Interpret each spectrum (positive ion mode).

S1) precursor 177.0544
data = [(76.9225, 7), (97.0044, 12), (99.0802, 6), (121.1012, 7), (127.8290, 6), (127.8601, 10), (127.8707, 7), (127.9022, 7), (135.0203, 7), (143.0376, 10), (145.0280, 100, "C9H5O2+ (loss of CH4O)"), (156.9844, 6), (159.0800, 6), (168.1982, 5)]
Call: Likely formula C10H8O3 ([M+H]+, ion C10H9O3+). Observed at 7.9 min.

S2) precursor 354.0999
data = [(127.8836, 6), (127.9298, 5), (128.0178, 4, "CH6NO6+"), (143.0174, 4), (191.0311, 5), (191.0486, 6), (191.0888, 4, "C12H15S+ (loss of C4H5NO6)"), (191.1130, 4), (191.1792, 6), (262.8182, 4), (274.1432, 100, "C16H20NO3+ (loss of SO3)"), (315.8367, 3), (343.2722, 6), (348.9303, 3)]
Call: Ion formula probably C16H20NO6S+. Observed at 8.1 min.

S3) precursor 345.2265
data = [(127.8725, 8), (190.9640, 9), (191.0610, 7), (191.1116, 12), (191.1545, 8), (199.7991, 8), (247.1328, 25, "C15H19O3+ (loss of C3H14O3)"), (262.8221, 8), (273.1724, 10), (291.1942, 33, "C18H27O3+ (loss of 3 H2O)"), (309.2055, 100, "C18H29O4+ (loss of 2 H2O)"), (327.0892, 90), (327.2148, 58, "C18H31O5+ (loss of H2O)"), (343.2773, 9)]
Call: Likely formula C18H32O6 ([M+H]+, ion C18H33O6+). Observed at 7.0 min.
Ranked candidates for C18H32O6 [M+H]+: 13% delta14-9-PhytoF, CCC(O)C=CC(O)C1CC(O)C(CCCCCCCC(=O)O)O1 | 8% delta10-13-PhytoF, CCC1OC(C(O)C=CC(O)CCCCCCCC(=O)O)CC1O | 79% none of these

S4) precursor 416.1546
data = [(127.8598, 6), (127.8860, 5), (127.8993, 8), (143.0308, 5), (149.0229, 44, "C8H5O3+"), (190.9809, 6, "C5H3O8+"), (191.0246, 6), (191.0423, 6), (191.0550, 9, "C7H11O6+"), (191.1347, 5), (205.0844, 9), (223.0960, 100, "C12H15O4+ (loss of C6H11NO6)"), (262.8152, 6), (343.2678, 7)]
Call: Likely formula C18H22O10 ([M+NH4]+, ion C18H26NO10+). Observed at 7.5 min.
Ranked candidates for C18H22O10 [M+NH4]+: 13% COc1ccc(CC2CCC(=O)O2)cc1OC1OC(C(=O)O)C(O)C(O)C1O | 8% COc1cc(CC2CCC(=O)O2)ccc1OC1OC(C(=O)O)C(O)C(O)C1O | 79% none of these

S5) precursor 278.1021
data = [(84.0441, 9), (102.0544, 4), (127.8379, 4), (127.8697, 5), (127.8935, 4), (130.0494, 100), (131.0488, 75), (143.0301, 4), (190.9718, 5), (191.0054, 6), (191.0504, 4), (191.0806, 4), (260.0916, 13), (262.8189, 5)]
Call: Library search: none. Ranked ion formulas (unconfirmed): C14H16NO5+ (score 0.94, explains 54%). If right, neutral C14H15NO5, [M+H]+. If C14H16NO5+: fragment formulas: 260.0916 C14H14NO4+, 131.0488 C9H7O+, 130.0494 C5H8NO3+, 84.0441 C4H6NO+. Precursor loses H2O to 260.0916. Observed at 6.5 min.

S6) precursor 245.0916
data = [(70.9210, 7), (127.8452, 8), (127.8656, 9), (127.9074, 9), (143.0287, 9), (144.0805, 8, "C10H10N+ (loss of C3H3NO3)"), (170.0597, 100, "C11H8NO+ (loss of C2H5NO2)"), (190.9541, 8), (190.9734, 11), (191.0489, 8), (191.0696, 10, "C11H11O3+ (loss of C2H2N2)"), (191.1586, 8), (201.1268, 9), (227.1432, 17)]
Call: Likely formula C13H12N2O3 ([M+H]+, ion C13H13N2O3+). Observed at 6.3 min.
Ranked candidates for C13H12N2O3 [M+H]+: 29% Indolyl-3-acryloylglycine, O=C(O)CNC(=O)C=Cc1c[nH]c2ccccc12 | 4% O=Cn1c2c(c3ccccc31)CC(C(=O)O)NC2 | 67% none of these

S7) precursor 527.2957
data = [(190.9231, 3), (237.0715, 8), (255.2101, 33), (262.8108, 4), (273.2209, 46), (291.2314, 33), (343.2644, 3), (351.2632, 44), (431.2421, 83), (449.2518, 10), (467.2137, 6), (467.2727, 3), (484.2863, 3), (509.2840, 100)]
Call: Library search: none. Ranked ion formulas (unconfirmed): C26H43N2O9+ (score 0.88, explains 76%). If C26H43N2O9+: main product ions: 509.2840 C26H41N2O8+, 449.2518 C25H37O7+, 431.2421 C25H35O6+, 351.2632 C20H35N2O3+, 291.2314 C19H31O2+, 273.2209 C19H29O+, 255.2101 C19H27+, 237.0715 C7H13N2O7+. Precursor loses H2O to 509.2840, C6H8O6 to 351.2632. Observed at 8.7 min.

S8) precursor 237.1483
data = [(127.8272, 5), (127.8679, 4), (127.8772, 4), (181.0860, 6, "C10H13O3+ (loss of C4H8)"), (190.9059, 4), (190.9396, 4), (190.9919, 4), (191.0120, 4), (191.0526, 4), (191.1437, 14), (193.1584, 21, "C13H21O+ (loss of CO2)"), (195.1375, 100, "C12H19O2+ (loss of C2H2O)"), (209.1534, 4, "C13H21O2+ (loss of CO)"), (219.1370, 7, "C14H19O2+ (loss of H2O)")]
Call: The ion is C14H21O3+. This scan alone may not settle the call. Observed at 8.4 min.

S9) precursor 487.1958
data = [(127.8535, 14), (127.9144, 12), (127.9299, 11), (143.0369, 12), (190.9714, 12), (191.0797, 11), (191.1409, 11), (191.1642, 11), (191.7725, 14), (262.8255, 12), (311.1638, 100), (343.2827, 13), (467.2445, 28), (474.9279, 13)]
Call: Ion formula probably C26H31O9+. Some main peaks are unassigned, so the spectrum may be mixed. Observed at 7.7 min.

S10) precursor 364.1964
data = [(127.8455, 10), (143.0385, 10), (153.1270, 28, "C10H17O+"), (190.9566, 10), (190.9699, 12), (191.0351, 12), (191.0971, 9), (191.1235, 17), (191.7757, 15), (262.8099, 13), (311.1485, 33, "C16H23O6+ (loss of 2 H2O + NH3)"), (329.1591, 28, "C16H25O7+ (loss of H2O + NH3)"), (343.2603, 11), (347.1693, 100, "C16H27O8+ (loss of NH3)")]
Call: Ion formula probably C16H30NO8+. Observed at 6.5 min.

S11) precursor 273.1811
data = [(70.9213, 13), (127.8291, 14), (129.0656, 70, "C5H9N2O2+ (loss of C8H16O2)"), (130.0495, 100, "C5H8NO3+ (loss of C8H17NO)"), (143.0295, 17), (147.0762, 21, "C5H11N2O3+ (loss of C8H14O)"), (190.9482, 13), (191.0310, 15), (191.1347, 16), (191.2108, 13), (255.1714, 40), (255.2101, 41), (256.1544, 92, "C13H22NO4+ (loss of NH3)"), (262.8193, 16)]
Call: Likely formula C13H24N2O4 ([M+H]+, ion C13H25N2O4+). Class: Carboxylic acids and derivatives. Observed at 7.3 min.
Ranked candidates for C13H24N2O4 [M+H]+: 13% N-octanoylglutamine, CCCCCCCC(=O)NC(CCC(N)=O)C(=O)O | 87% none of these

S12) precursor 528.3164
data = [(143.0235, 17), (190.9674, 15), (191.0455, 13), (191.0855, 13, "C15H11+"), (191.1685, 12), (262.8205, 14), (299.2368, 47, "C21H31O+"), (317.2477, 22, "C21H33O2+"), (335.2576, 100, "C21H35O3+ (loss of C6H11NO6)"), (343.2764, 16), (467.2334, 30), (474.9167, 12), (475.2686, 65, "C27H39O7+ (loss of 2 H2O + NH3)"), (493.2780, 24, "C27H41O8+ (loss of H2O + NH3)")]
Call: Likely formula C27H42O9 ([M+NH4]+, ion C27H46NO9+). Observed at 8.3 min.

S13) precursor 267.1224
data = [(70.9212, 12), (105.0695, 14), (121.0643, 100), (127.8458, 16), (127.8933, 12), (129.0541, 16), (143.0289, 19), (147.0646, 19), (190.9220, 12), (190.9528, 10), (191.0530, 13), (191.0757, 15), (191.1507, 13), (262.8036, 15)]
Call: The ion is C14H19O5+. Some main peaks are unassigned, so the spectrum may be mixed. Observed at 9.5 min.

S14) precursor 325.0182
data = [(127.8360, 6), (127.8438, 6), (127.8792, 5), (191.0009, 6), (191.0299, 5), (191.1206, 5), (191.7831, 5), (199.8006, 5), (207.9759, 5, "C9H7BrN+ (loss of C4H7NO3)"), (262.8221, 5), (265.9811, 8, "C11H9BrNO2+ (loss of C2H5NO)"), (279.0121, 29, "C12H12BrN2O+ (loss of CH2O2)"), (283.0070, 40, "C11H12BrN2O2+ (loss of C2H2O)"), (307.0071, 100, "C13H12BrN2O2+ (loss of H2O)")]
Call: Ion formula probably C13H14BrN2O3+. Observed at 7.6 min.

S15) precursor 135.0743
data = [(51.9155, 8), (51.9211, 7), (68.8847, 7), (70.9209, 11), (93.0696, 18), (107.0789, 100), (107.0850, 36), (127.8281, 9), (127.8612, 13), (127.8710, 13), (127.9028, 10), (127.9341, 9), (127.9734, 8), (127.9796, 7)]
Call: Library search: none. No formula scored well. Precursor loses CO to 107.0789. Observed at 7.8 min.

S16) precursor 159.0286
data = [(51.9157, 9), (57.0333, 10, "C3H5O+ (loss of C3H2O4)"), (70.9212, 10), (85.0280, 100, "C4H5O2+ (loss of C2H2O3)"), (117.0695, 10), (127.8285, 16), (127.8711, 10), (127.8810, 16), (127.9108, 11), (127.9273, 10), (127.9697, 8), (131.0852, 20), (143.0239, 12), (156.9683, 9)]
Call: Likely formula C6H6O5 ([M+H]+, ion C6H7O5+). Observed at 8.3 min.

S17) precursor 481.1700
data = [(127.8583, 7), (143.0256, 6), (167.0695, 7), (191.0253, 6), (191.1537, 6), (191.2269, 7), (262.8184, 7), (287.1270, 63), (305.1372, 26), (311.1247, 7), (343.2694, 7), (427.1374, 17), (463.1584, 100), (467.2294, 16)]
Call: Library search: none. Ranked ion formulas (unconfirmed): C22H27F2N4O4S+ (score 0.09, explains 76%). Precursor loses H2O to 463.1584, 3 H2O to 427.1374, C6H8O6 to 305.1372. Observed at 6.2 min.

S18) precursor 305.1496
data = [(70.0647, 19, "C4H8N+"), (112.0753, 85, "C6H10NO+ (loss of C10H11NO3)"), (127.8760, 17), (127.9290, 13), (140.0703, 100, "C7H10NO2+ (loss of C9H11NO2)"), (143.0287, 14), (190.9773, 11), (191.0121, 17), (191.1278, 14), (191.2040, 11), (259.1434, 19, "C15H19N2O2+ (loss of CH2O2)"), (287.0889, 13), (287.1395, 52), (287.2028, 21)]
Call: Likely formula C16H20N2O4 ([M+H]+, ion C16H21N2O4+). Observed at 6.4 min.

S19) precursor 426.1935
data = [(127.9632, 8), (165.0905, 23, "C10H13O2+"), (190.9770, 7), (191.7727, 7), (208.0629, 18, "C7H14NO4S+"), (250.1096, 10, "C10H20NO4S+ (loss of C11H12O2)"), (262.1099, 10, "C11H20NO4S+ (loss of C10H12O2)"), (262.8078, 7), (273.1852, 8, "C18H25O2+ (loss of C3H7NO4S)"), (274.1102, 11, "C12H20NO4S+ (loss of C9H12O2)"), (283.1685, 21, "C19H23O2+ (loss of C2H9NO4S)"), (301.1792, 100, "C19H25O3+ (loss of C2H7NO3S)"), (343.2582, 7), (408.1826, 39, "C21H30NO5S+ (loss of H2O)")]
Call: Ion formula probably C21H32NO6S+. Observed at 7.8 min.

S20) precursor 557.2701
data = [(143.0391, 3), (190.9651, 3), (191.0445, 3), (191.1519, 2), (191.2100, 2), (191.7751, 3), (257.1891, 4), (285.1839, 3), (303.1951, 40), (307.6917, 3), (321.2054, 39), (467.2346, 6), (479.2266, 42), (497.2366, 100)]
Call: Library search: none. Ranked ion formulas (unconfirmed): C26H41N2O11+ (score 0.34, explains 69%). Observed at 6.9 min.

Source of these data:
Organism: Homo sapiens
Mass spectrometer: LTQ Orbitrap
Material: urine
Time: 60 min
Method: positive ionization, DDA, LTQ Orbitrap
Treatment: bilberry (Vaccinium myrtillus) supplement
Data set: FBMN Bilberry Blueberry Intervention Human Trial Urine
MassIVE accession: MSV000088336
